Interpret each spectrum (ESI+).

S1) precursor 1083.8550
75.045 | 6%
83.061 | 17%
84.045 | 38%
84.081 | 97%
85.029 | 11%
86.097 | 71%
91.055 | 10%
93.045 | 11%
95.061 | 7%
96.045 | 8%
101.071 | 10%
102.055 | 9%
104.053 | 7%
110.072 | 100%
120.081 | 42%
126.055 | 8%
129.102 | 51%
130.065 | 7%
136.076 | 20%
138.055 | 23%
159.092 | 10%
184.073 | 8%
Small ions: 159.092 C10H11N2+, 130.065 C9H8N+, 120.081 C8H10N+, 102.055 C4H8NO2+, 101.071 C4H9N2O+, 96.045 C5H6NO+, 95.061 C5H7N2+, 93.045 C5H5N2+, 91.055 C7H7+, 86.097 C5H12N+, 85.029 C4H5O2+, 84.081 C5H10N+, 84.045 C4H6NO+, 83.061 C4H7N2+, 75.045 C3H7O2+. Formula: undetermined. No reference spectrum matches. RT = 2.6 min

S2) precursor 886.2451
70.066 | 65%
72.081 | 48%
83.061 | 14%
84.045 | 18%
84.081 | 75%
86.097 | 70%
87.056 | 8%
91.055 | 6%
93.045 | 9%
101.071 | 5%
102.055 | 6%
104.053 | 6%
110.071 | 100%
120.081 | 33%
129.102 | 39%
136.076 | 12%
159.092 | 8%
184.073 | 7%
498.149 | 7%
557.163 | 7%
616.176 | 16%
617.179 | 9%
Small ions: 159.092 C10H11N2+, 120.081 C8H10N+, 102.055 C4H8NO2+, 101.071 C4H9N2O+, 93.045 C5H5N2+, 91.055 C7H7+, 87.056 C3H7N2O+, 86.097 C5H12N+, 84.081 C5H10N+, 84.045 C4H6NO+, 83.061 C4H7N2+, 72.081 C4H10N+, 70.066 C4H8N+. Formula: undetermined. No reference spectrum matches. RT = 2.8 min

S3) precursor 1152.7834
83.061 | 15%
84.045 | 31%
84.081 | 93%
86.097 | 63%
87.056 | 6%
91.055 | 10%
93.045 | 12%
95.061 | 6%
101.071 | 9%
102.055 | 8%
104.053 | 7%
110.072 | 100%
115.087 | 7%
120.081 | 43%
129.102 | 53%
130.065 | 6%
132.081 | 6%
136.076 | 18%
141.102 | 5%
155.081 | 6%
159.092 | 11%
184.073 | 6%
Small ions: 159.092 C10H11N2+, 132.081 C9H10N+, 130.065 C9H8N+, 120.081 C8H10N+, 115.087 C5H11N2O+, 102.055 C4H8NO2+, 101.071 C4H9N2O+, 95.061 C5H7N2+, 93.045 C5H5N2+, 91.055 C7H7+, 87.056 C3H7N2O+, 86.097 C5H12N+, 84.081 C5H10N+, 84.045 C4H6NO+, 83.061 C4H7N2+. Formula: undetermined. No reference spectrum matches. RT = 2.6 min

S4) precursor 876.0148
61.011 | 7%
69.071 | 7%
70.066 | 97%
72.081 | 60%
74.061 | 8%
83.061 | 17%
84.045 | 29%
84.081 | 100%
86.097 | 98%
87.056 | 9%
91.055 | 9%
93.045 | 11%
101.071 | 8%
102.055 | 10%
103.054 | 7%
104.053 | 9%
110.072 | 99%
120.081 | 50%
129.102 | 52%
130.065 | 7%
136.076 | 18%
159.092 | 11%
Small ions: 159.092 C10H11N2+, 130.065 C9H8N+, 120.081 C8H10N+, 103.054 C8H7+, 102.055 C4H8NO2+, 101.071 C4H9N2O+, 93.045 C5H5N2+, 91.055 C7H7+, 87.056 C3H7N2O+, 86.097 C5H12N+, 84.081 C5H10N+, 84.045 C4H6NO+, 83.061 C4H7N2+, 74.061 C3H8NO+, 72.081 C4H10N+, 70.066 C4H8N+, 69.071 C5H9+. Formula: undetermined. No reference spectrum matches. RT = 2.5 min

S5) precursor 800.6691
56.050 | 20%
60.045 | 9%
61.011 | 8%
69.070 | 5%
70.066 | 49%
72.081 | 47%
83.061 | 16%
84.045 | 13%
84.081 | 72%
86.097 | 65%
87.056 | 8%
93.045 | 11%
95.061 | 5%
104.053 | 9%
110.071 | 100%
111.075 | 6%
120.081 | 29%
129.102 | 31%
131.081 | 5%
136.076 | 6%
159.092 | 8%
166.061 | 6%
Small ions: 159.092 C10H11N2+, 120.081 C8H10N+, 95.061 C5H7N2+, 93.045 C5H5N2+, 87.056 C3H7N2O+, 86.097 C5H12N+, 84.081 C5H10N+, 84.045 C4H6NO+, 83.061 C4H7N2+, 72.081 C4H10N+, 70.066 C4H8N+, 69.070 C5H9+, 60.045 C2H6NO+, 56.050 C3H6N+. Formula: undetermined. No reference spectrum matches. RT = 2.5 min

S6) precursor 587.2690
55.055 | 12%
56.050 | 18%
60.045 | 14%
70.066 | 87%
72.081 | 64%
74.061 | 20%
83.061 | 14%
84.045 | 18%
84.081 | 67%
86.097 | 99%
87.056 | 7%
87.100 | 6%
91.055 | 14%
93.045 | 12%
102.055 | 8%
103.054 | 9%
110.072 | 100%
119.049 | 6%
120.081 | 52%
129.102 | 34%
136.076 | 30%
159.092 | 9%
Small ions: 159.092 C10H11N2+, 120.081 C8H10N+, 103.054 C8H7+, 102.055 C4H8NO2+, 93.045 C5H5N2+, 91.055 C7H7+, 87.056 C3H7N2O+, 86.097 C5H12N+, 84.081 C5H10N+, 84.045 C4H6NO+, 83.061 C4H7N2+, 74.061 C3H8NO+, 72.081 C4H10N+, 70.066 C4H8N+, 60.045 C2H6NO+, 56.050 C3H6N+, 55.055 C4H7+. Formula: undetermined. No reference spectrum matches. RT = 2.6 min

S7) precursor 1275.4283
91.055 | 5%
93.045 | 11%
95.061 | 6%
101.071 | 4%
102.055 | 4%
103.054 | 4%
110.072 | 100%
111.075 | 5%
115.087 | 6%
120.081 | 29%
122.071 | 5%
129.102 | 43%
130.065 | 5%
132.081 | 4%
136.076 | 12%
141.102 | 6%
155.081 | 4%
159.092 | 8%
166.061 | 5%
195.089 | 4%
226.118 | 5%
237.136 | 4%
Small ions: 159.092 C10H11N2+, 130.065 C9H8N+, 120.081 C8H10N+, 115.087 C5H11N2O+, 95.061 C5H7N2+, 93.045 C5H5N2+, 91.055 C7H7+. Formula: undetermined. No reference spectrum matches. RT = 2.5 min

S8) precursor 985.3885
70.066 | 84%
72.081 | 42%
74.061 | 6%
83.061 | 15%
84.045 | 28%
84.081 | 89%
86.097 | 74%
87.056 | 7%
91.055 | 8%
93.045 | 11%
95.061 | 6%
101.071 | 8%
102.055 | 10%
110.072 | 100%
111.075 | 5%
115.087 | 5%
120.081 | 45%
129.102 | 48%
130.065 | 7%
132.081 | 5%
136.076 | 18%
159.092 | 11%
Small ions: 159.092 C10H11N2+, 132.081 C9H10N+, 130.065 C9H8N+, 120.081 C8H10N+, 115.087 C5H11N2O+, 102.055 C4H8NO2+, 101.071 C4H9N2O+, 95.061 C5H7N2+, 93.045 C5H5N2+, 91.055 C7H7+, 87.056 C3H7N2O+, 86.097 C5H12N+, 84.081 C5H10N+, 84.045 C4H6NO+, 83.061 C4H7N2+, 74.061 C3H8NO+, 72.081 C4H10N+, 70.066 C4H8N+. Formula: undetermined. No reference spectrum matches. RT = 2.5 min

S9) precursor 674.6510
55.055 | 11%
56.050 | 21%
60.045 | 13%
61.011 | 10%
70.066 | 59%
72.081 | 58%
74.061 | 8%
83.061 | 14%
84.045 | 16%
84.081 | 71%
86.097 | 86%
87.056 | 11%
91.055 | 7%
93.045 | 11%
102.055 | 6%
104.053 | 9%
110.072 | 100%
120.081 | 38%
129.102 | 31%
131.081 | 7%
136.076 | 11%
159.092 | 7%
Small ions: 159.092 C10H11N2+, 131.081 C5H11N2O2+, 120.081 C8H10N+, 102.055 C4H8NO2+, 93.045 C5H5N2+, 91.055 C7H7+, 87.056 C3H7N2O+, 86.097 C5H12N+, 84.081 C5H10N+, 84.045 C4H6NO+, 83.061 C4H7N2+, 74.061 C3H8NO+, 72.081 C4H10N+, 70.066 C4H8N+, 60.045 C2H6NO+, 56.050 C3H6N+, 55.055 C4H7+. Formula: undetermined. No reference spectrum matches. RT = 2.6 min

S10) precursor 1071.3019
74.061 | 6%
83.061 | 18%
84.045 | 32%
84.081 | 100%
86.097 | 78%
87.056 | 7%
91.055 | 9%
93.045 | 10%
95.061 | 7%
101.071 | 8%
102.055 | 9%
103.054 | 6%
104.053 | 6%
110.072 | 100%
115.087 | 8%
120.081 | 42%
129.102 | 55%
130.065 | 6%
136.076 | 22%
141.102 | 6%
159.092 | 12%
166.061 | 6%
Small ions: 159.092 C10H11N2+, 130.065 C9H8N+, 120.081 C8H10N+, 115.087 C5H11N2O+, 103.054 C8H7+, 102.055 C4H8NO2+, 101.071 C4H9N2O+, 95.061 C5H7N2+, 93.045 C5H5N2+, 91.055 C7H7+, 87.056 C3H7N2O+, 86.097 C5H12N+, 84.081 C5H10N+, 84.045 C4H6NO+, 83.061 C4H7N2+, 74.061 C3H8NO+. Formula: undetermined. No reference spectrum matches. RT = 2.6 min

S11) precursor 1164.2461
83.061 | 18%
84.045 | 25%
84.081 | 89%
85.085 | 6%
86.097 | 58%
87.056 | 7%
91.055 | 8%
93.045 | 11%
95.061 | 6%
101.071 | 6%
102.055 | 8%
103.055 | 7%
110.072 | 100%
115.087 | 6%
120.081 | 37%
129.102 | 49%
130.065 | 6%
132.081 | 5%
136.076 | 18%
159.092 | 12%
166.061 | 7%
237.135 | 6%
Small ions: 159.092 C10H11N2+, 132.081 C9H10N+, 130.065 C9H8N+, 120.081 C8H10N+, 115.087 C5H11N2O+, 103.055 C8H7+, 102.055 C4H8NO2+, 101.071 C4H9N2O+, 95.061 C5H7N2+, 93.045 C5H5N2+, 91.055 C7H7+, 87.056 C3H7N2O+, 86.097 C5H12N+, 84.081 C5H10N+, 84.045 C4H6NO+, 83.061 C4H7N2+. Formula: undetermined. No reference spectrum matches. RT = 2.5 min

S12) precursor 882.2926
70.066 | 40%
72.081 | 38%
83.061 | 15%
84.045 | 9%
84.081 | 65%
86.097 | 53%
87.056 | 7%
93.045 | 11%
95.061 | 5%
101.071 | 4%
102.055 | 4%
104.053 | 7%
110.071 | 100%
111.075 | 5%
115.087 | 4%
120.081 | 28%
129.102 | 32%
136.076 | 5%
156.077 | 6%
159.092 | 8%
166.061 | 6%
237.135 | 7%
Small ions: 159.092 C10H11N2+, 156.077 C6H10N3O2+, 120.081 C8H10N+, 95.061 C5H7N2+, 93.045 C5H5N2+, 87.056 C3H7N2O+, 86.097 C5H12N+, 84.081 C5H10N+, 84.045 C4H6NO+, 83.061 C4H7N2+, 72.081 C4H10N+, 70.066 C4H8N+. Formula: undetermined. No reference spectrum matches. RT = 2.5 min

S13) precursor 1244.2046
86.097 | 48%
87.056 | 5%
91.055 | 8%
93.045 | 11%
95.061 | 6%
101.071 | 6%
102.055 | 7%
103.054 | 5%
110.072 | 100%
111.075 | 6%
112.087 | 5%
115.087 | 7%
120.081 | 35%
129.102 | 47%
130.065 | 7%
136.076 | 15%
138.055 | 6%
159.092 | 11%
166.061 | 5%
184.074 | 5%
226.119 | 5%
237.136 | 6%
Small ions: 159.092 C10H11N2+, 130.065 C9H8N+, 120.081 C8H10N+, 115.087 C5H11N2O+, 102.055 C4H8NO2+, 101.071 C4H9N2O+, 95.061 C5H7N2+, 93.045 C5H5N2+, 91.055 C7H7+, 86.097 C5H12N+. Formula: undetermined. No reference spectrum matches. RT = 2.6 min

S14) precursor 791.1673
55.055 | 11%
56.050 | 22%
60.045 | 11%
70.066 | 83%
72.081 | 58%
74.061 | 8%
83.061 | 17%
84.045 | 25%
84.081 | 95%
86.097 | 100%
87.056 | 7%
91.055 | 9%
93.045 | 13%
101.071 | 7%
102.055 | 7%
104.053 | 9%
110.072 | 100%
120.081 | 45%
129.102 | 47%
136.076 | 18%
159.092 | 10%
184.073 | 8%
Small ions: 159.092 C10H11N2+, 120.081 C8H10N+, 102.055 C4H8NO2+, 101.071 C4H9N2O+, 93.045 C5H5N2+, 91.055 C7H7+, 87.056 C3H7N2O+, 86.097 C5H12N+, 84.081 C5H10N+, 84.045 C4H6NO+, 83.061 C4H7N2+, 74.061 C3H8NO+, 72.081 C4H10N+, 70.066 C4H8N+, 60.045 C2H6NO+, 56.050 C3H6N+, 55.055 C4H7+. Formula: undetermined. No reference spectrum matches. RT = 2.8 min

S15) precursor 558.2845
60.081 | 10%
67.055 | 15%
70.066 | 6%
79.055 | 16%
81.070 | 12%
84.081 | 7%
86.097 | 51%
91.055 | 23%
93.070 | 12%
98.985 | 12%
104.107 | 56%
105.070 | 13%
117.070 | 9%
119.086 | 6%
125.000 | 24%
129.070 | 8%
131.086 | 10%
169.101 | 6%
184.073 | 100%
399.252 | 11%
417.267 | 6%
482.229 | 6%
Small ions: 169.101 C13H13+, 131.086 C10H11+, 129.070 C10H9+, 119.086 C9H11+, 117.070 C9H9+, 105.070 C8H9+, 104.107 C5H14NO+, 93.070 C7H9+, 91.055 C7H7+, 86.097 C5H12N+, 84.081 C5H10N+, 81.070 C6H9+, 79.055 C6H7+, 70.066 C4H8N+, 67.055 C5H7+, 60.081 C3H10N+. Ranked ion formulas (unconfirmed): C27H45NO9P+ (score 0.10, explains 100%). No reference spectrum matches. RT = 2.6 min

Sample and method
Sample origin: Golden Syrian hamster
MS platform: Q Exactive Plus
Preparation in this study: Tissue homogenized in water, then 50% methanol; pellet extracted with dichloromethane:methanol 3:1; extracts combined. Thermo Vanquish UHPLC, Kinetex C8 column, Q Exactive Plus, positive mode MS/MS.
Material: spleen
Health: infected with Leishmania donovani
Treatment: antibiotics
Method: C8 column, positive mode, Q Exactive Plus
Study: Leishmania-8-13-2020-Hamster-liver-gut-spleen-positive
